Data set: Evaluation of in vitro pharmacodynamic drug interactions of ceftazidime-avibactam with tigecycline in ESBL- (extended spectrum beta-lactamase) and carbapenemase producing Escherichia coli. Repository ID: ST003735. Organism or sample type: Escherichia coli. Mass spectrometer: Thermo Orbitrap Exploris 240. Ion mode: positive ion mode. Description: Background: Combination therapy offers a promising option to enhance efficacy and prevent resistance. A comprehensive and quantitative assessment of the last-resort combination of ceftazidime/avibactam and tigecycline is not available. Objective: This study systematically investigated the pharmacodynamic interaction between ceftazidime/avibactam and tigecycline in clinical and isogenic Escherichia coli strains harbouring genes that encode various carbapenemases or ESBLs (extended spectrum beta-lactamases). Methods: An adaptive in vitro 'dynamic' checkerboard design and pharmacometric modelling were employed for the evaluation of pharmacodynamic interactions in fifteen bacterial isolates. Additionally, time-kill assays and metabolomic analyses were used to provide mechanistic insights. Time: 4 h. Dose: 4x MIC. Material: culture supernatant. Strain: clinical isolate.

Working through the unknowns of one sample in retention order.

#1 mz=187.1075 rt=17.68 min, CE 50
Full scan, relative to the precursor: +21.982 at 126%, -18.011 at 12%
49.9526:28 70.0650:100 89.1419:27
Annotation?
Likely formula C8H14N2O3 ([M+H]+, ion C8H15N2O3+). Estimated probability 0.79.
Chance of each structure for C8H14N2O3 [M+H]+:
- Alanyl-proline, CC(N)C(=O)N1CCCC1C(=O)O (5%)
- Methyl prolylglycinate, COC(=O)CNC(=O)C1CCCN1 (5%)
- something else (90%)
Peak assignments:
- 70.0650 C4H8N+ (C4H7NO3 lost)

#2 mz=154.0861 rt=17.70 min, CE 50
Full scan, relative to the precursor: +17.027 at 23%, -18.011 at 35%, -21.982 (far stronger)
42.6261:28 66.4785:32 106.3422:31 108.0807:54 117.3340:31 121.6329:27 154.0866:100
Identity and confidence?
The ion is C8H12NO2+. A better scan would help confirm this.

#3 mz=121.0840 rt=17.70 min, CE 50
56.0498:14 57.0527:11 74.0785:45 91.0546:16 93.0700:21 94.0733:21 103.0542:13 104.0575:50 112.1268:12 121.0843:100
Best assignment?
The ion is C8H10N+. The selected precursor is its M+1 isotope peak. The spectrum may be mixed.
